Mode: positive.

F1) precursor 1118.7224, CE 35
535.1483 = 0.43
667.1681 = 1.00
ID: Ion formula probably C60H96N9O11+. This ion alone may not settle the call. Much of the strong signal is not assigned to this ion. tR 949 s.

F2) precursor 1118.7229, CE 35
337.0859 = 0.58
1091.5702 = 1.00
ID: Ion formula probably C60H96N9O11+. This ion alone may not settle the call. Much of the strong signal is not assigned to this ion. tR 952 s.

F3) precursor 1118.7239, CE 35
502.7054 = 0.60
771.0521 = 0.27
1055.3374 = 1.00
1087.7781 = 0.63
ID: Ion formula probably C60H96N9O11+. This ion alone may not settle the call. Much of the strong signal is not assigned to this ion. tR 954 s.

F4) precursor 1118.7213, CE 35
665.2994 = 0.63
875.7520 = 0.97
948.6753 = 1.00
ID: Ion formula probably C60H96N9O11+. This ion alone may not settle the call. tR 960 s.

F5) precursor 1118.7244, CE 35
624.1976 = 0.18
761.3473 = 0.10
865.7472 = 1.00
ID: Ion formula probably C60H96N9O11+. This ion alone may not settle the call. tR 965 s.
Assigned peaks: 624.1976: C29H30N5O11+; 761.3473: C39H49N6O10+

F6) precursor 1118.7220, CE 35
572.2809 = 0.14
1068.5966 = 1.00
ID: Ion formula probably C60H96N9O11+. This ion alone may not settle the call. Much of the strong signal is not assigned to this ion. tR 971 s.

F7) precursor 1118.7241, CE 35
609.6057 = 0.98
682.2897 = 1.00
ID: Ion formula probably C60H96N9O11+. This ion alone may not settle the call. tR 975 s.

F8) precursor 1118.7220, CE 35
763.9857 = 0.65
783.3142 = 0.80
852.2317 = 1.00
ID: Ion formula probably C60H96N9O11+. This ion alone may not settle the call. Much of the strong signal is not assigned to this ion. tR 988 s.

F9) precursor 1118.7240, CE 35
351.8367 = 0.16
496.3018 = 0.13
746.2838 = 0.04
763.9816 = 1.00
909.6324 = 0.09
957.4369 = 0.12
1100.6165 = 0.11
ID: Ion formula probably C60H96N9O11+. This ion alone may not settle the call. Much of the strong signal is not assigned to this ion. tR 992 s.

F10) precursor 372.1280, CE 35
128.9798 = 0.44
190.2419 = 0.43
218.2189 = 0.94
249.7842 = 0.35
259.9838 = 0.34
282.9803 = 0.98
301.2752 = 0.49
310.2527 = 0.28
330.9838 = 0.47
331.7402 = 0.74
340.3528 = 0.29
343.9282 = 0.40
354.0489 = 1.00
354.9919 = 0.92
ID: Ion formula probably C16H22NO9+. This ion alone may not settle the call. Much of the strong signal is not assigned to this ion. tR 996 s.

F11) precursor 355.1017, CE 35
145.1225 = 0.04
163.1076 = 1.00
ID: The ion is C16H19O9+. A better scan would help confirm this. Much of the strong signal is not assigned to this ion. tR 997 s.

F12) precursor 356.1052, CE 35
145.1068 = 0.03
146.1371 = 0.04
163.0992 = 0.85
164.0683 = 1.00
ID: [M+H]+ of C16H18O9; probably Chlorogenic Acid, O=C(C=Cc1ccc(O)c(O)c1)OC1CC(O)(C(=O)O)CC(O)C1O or a near isomer. The selected precursor is its M+1 isotope peak. tR 997 s.

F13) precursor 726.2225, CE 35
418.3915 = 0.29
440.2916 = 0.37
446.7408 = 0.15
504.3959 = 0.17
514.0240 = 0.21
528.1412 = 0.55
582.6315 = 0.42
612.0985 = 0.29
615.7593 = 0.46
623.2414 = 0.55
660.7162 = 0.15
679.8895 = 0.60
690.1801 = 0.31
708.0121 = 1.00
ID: The ion is C32H40NO18+. This ion alone may not settle the call. Much of the strong signal is not assigned to this ion. tR 998 s.

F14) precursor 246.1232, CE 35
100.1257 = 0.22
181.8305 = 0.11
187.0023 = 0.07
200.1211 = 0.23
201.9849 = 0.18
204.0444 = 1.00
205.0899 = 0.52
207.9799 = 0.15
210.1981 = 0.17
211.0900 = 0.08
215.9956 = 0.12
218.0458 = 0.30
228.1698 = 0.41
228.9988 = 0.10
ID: Ion formula probably C13H16N3O2+. A better scan would help confirm this. Much of the strong signal is not assigned to this ion. tR 1025 s.

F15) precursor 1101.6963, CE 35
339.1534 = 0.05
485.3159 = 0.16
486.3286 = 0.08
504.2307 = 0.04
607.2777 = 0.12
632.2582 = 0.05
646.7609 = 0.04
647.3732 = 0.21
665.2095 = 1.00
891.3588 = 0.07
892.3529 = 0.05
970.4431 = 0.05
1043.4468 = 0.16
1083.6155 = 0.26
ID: Tentatively Aureobasidin A, CCC(C)C1NC(=O)C2CCCN2C(=O)C(Cc2ccccc2)N(C)C(=O)C(Cc2ccccc2)NC(=O)C(C(C)C)N(C)C(=O)C(C(C)CC)OC(=O)C(C(C)(C)O)N(C)C(=O)C(CC(C)C)NC(=O)C(C(C)C)N(C)C1=O or a related isomer (C60H92N8O11, [M+H]+). tR 1034 s.
Structure candidates for C60H92N8O11 [M+H]+, most likely first: Aureobasidin A, CCC(C)C1NC(=O)C2CCCN2C(=O)C(Cc2ccccc2)N(C)C(=O)C(Cc2ccccc2)NC(=O)C(C(C)C)N(C)C(=O)C(C(C)CC)OC(=O)C(C(C)(C)O)N(C)C(=O)C(CC(C)C)NC(=O)C(C(C)C)N(C)C1=O 56%; other 44%

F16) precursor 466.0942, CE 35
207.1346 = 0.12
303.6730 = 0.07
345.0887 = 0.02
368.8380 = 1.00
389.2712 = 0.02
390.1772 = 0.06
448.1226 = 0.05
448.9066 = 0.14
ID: Likely inorganic or metal-containing ion. A better scan would help confirm this. tR 1035 s.

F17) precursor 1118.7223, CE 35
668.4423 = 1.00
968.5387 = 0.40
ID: Tentatively Aureobasidin A, CCC(C)C1NC(=O)C2CCCN2C(=O)C(Cc2ccccc2)N(C)C(=O)C(Cc2ccccc2)NC(=O)C(C(C)C)N(C)C(=O)C(C(C)CC)OC(=O)C(C(C)(C)O)N(C)C(=O)C(CC(C)C)NC(=O)C(C(C)C)N(C)C1=O or a related isomer (C60H92N8O11, [M+NH4]+). This ion alone may not settle the call. tR 1042 s.

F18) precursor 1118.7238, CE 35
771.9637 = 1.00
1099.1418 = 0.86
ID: Ion formula probably C60H96N9O11+. This ion alone may not settle the call. Much of the strong signal is not assigned to this ion. tR 1050 s.

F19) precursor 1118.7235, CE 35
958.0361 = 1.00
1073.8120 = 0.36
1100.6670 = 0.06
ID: Ion formula probably C60H96N9O11+. This ion alone may not settle the call. Much of the strong signal is not assigned to this ion. tR 1052 s.

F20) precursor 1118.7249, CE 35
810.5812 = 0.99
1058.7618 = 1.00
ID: Ion formula probably C60H96N9O11+. This ion alone may not settle the call. Much of the strong signal is not assigned to this ion. tR 1056 s.

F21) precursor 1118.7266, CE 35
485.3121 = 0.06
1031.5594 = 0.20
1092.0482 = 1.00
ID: Ion formula probably C60H96N9O11+. This ion alone may not settle the call. Much of the strong signal is not assigned to this ion. tR 1059 s.

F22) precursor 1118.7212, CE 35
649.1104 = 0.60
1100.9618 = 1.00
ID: Ion formula probably C60H96N9O11+. This ion alone may not settle the call. Much of the strong signal is not assigned to this ion. tR 1061 s.

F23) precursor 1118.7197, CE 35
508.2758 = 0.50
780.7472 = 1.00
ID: Ion formula probably C60H96N9O11+. This ion alone may not settle the call. tR 1065 s.

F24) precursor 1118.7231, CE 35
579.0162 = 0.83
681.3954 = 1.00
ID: Ion formula probably C60H96N9O11+. This ion alone may not settle the call. tR 1067 s.

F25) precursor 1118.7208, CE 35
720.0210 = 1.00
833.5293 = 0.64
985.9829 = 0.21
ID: Ion formula probably C60H96N9O11+. This ion alone may not settle the call. Much of the strong signal is not assigned to this ion. tR 1078 s.

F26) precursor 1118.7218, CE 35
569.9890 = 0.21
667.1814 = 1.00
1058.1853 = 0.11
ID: Ion formula probably C60H96N9O11+. This ion alone may not settle the call. Much of the strong signal is not assigned to this ion. tR 1080 s.

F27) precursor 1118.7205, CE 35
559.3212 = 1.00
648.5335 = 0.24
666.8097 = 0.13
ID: Ion formula probably C60H96N9O11+. This ion alone may not settle the call. Much of the strong signal is not assigned to this ion. tR 1087 s.

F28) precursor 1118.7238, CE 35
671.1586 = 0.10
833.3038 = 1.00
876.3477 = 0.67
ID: Ion formula probably C60H96N9O11+. This ion alone may not settle the call. Much of the strong signal is not assigned to this ion. tR 1089 s.

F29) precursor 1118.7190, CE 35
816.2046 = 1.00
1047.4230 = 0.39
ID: Ion formula probably C60H96N9O11+. This ion alone may not settle the call. Much of the strong signal is not assigned to this ion. tR 1093 s.

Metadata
Study organism: Brassica oleracea var. capitata
MS platform: LTQ-FT (Thermo Fisher Scientific)
Run details: organism: Brassica oleracea var. capitata; tissue: leaf; cultivar: T-767
Project: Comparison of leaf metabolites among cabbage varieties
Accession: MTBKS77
